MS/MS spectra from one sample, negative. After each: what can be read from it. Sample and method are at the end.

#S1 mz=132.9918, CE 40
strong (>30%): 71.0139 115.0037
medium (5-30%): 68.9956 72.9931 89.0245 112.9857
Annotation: Fragments with one fitting formula: 71.0139 C3H3O2-. Formula: undetermined. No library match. The spectrum may be mixed. RT = 153 s

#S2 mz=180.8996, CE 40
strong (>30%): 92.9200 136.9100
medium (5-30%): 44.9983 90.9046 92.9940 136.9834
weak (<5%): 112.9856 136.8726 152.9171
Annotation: Likely inorganic or metal-containing ion. (p = 0.80). RT = 153 s

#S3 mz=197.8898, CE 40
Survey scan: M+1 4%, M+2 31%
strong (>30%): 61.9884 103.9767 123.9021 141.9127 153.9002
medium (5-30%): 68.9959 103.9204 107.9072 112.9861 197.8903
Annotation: Likely inorganic or metal-containing ion. (p = 0.80). RT = 154 s

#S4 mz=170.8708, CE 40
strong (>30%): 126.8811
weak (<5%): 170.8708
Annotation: Likely inorganic or metal-containing ion. (p = 0.65). RT = 154 s

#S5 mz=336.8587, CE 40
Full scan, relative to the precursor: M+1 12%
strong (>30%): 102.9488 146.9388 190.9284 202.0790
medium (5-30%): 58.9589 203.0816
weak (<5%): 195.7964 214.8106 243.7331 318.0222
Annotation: Likely inorganic or metal-containing ion. (p = 0.80). RT = 154 s

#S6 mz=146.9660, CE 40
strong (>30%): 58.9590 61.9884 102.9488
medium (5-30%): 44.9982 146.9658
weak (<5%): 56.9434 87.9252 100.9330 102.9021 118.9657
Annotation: Likely inorganic or metal-containing ion. (p = 0.80) The spectrum may be mixed. RT = 154 s

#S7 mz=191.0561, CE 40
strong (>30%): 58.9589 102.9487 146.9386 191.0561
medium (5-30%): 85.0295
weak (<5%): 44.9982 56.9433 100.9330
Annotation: Composition C7H11O6-; not identified further. Much of the strong signal is not assigned to this ion. The spectrum may be mixed. RT = 155 s

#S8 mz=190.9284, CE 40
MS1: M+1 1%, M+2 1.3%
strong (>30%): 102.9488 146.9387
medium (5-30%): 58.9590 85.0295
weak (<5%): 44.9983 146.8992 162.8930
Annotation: Likely inorganic or metal-containing ion. (p = 0.80). RT = 155 s

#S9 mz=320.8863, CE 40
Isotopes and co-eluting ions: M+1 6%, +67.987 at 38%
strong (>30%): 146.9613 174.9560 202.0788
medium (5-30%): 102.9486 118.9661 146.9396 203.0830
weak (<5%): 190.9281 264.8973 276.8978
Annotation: Likely inorganic or metal-containing ion. (p = 0.80). RT = 155 s

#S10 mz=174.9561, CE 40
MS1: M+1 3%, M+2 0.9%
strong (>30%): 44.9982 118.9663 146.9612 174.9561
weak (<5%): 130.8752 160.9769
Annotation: Likely inorganic or metal-containing ion. This scan alone may not settle the call. (p = 0.78). RT = 156 s

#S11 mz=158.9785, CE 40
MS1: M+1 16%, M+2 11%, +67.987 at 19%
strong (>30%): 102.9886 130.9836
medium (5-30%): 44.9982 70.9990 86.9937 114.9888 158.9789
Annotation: Likely magnesium adduct ion: MgC3H3O6-. (p = 0.86). RT = 156 s

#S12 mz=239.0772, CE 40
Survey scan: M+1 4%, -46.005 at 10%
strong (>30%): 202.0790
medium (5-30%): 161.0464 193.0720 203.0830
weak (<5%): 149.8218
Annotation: Tentative composition C8H15O8-. Much of the strong signal is not assigned to this ion. RT = 156 s

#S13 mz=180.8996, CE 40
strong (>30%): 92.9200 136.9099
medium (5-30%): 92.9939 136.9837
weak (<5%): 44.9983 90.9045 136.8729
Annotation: Likely inorganic or metal-containing ion. (p = 0.80). RT = 157 s

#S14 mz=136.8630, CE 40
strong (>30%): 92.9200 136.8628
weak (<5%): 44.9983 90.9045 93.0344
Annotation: Likely inorganic or metal-containing ion. (p = 0.80). RT = 157 s

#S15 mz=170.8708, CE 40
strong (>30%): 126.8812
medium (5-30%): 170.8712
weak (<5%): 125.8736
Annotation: Likely inorganic or metal-containing ion. This scan alone may not settle the call. (p = 0.78). RT = 157 s

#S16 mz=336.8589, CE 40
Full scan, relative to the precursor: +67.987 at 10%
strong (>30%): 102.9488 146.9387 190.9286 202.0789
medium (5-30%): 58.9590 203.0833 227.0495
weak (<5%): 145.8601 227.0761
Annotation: Likely inorganic or metal-containing ion. (p = 0.80). RT = 158 s

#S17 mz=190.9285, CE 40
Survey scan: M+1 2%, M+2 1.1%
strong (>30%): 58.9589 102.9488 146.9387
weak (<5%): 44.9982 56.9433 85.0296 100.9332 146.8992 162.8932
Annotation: Likely inorganic or metal-containing ion. (p = 0.80). RT = 158 s

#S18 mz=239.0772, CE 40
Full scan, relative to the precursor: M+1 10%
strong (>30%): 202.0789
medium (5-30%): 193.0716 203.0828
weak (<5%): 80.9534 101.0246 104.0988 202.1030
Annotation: Tentative composition C8H15O8-. Much of the strong signal is not assigned to this ion. RT = 159 s

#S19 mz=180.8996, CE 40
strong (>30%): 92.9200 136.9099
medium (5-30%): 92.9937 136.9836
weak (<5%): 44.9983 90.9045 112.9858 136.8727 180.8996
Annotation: Likely inorganic or metal-containing ion. (p = 0.80). RT = 160 s

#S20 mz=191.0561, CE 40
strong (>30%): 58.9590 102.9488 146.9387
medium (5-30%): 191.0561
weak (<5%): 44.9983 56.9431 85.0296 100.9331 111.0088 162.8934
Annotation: Composition C7H11O6-; not identified further. This scan alone may not settle the call. Much of the strong signal is not assigned to this ion. The spectrum may be mixed. RT = 160 s

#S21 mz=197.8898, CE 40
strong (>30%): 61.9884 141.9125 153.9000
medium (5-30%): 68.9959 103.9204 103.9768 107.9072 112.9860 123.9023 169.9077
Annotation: Likely inorganic or metal-containing ion. (p = 0.80). RT = 160 s

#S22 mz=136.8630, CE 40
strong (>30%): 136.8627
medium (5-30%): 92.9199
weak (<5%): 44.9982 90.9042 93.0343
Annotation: Likely inorganic or metal-containing ion. (p = 0.80). RT = 161 s

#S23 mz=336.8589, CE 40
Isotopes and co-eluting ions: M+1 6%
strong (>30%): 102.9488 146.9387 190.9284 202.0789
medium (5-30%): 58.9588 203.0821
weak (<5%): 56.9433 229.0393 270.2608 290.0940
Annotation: Likely inorganic or metal-containing ion. (p = 0.80). RT = 161 s

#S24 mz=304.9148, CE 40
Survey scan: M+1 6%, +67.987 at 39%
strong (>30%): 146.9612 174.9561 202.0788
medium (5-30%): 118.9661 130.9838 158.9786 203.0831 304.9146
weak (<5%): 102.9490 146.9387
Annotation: Likely inorganic or metal-containing ion. (p = 0.80). RT = 161 s

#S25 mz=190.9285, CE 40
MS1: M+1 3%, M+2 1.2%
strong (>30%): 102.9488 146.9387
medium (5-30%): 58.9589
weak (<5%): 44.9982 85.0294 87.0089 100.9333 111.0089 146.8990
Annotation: Likely inorganic or metal-containing ion. (p = 0.80). RT = 161 s

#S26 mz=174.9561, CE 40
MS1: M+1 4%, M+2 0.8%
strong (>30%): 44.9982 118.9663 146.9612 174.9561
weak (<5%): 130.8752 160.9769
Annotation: Likely inorganic or metal-containing ion. This scan alone may not settle the call. (p = 0.78). RT = 162 s

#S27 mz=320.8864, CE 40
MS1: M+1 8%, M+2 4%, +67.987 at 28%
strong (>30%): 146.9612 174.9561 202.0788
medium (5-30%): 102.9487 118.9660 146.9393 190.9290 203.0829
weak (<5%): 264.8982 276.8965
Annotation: Likely inorganic or metal-containing ion. (p = 0.80). RT = 162 s

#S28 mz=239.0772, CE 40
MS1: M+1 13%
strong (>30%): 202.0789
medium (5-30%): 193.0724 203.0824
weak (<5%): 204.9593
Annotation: Tentative composition C8H15O8-. Much of the strong signal is not assigned to this ion. RT = 163 s

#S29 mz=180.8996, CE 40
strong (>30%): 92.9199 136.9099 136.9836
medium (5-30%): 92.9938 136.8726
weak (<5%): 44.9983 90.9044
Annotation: Likely inorganic or metal-containing ion. (p = 0.80). RT = 163 s

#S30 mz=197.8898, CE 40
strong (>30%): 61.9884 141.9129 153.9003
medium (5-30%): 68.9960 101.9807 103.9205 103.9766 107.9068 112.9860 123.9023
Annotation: Likely inorganic or metal-containing ion. (p = 0.80). RT = 163 s

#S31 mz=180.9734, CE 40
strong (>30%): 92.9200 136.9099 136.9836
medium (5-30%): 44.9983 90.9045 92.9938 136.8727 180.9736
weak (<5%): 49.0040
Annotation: Likely inorganic or metal-containing ion. (p = 0.80) The spectrum may be mixed. RT = 164 s

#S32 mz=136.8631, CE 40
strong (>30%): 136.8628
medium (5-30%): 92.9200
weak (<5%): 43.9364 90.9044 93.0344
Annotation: Likely inorganic or metal-containing ion. (p = 0.80). RT = 164 s

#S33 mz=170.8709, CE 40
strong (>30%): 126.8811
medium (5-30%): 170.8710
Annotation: Likely inorganic or metal-containing ion. (p = 0.65). RT = 164 s

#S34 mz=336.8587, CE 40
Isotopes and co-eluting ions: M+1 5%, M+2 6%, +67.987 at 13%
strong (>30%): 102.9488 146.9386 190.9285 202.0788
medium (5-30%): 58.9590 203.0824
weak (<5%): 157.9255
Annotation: Likely inorganic or metal-containing ion. (p = 0.80). RT = 164 s

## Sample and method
Instrument: Thermo Orbitrap Exploris 240
Run type: pooled QC
This injection: material: Plant; treatment factor: No Treatment; chromatography: HILIC; Acquity BEH (50 mm length × 2.1 mm i.d. 1.7 µm particle size)
Study: Untargeted analysis of Gastrolobium bilobum
Accession: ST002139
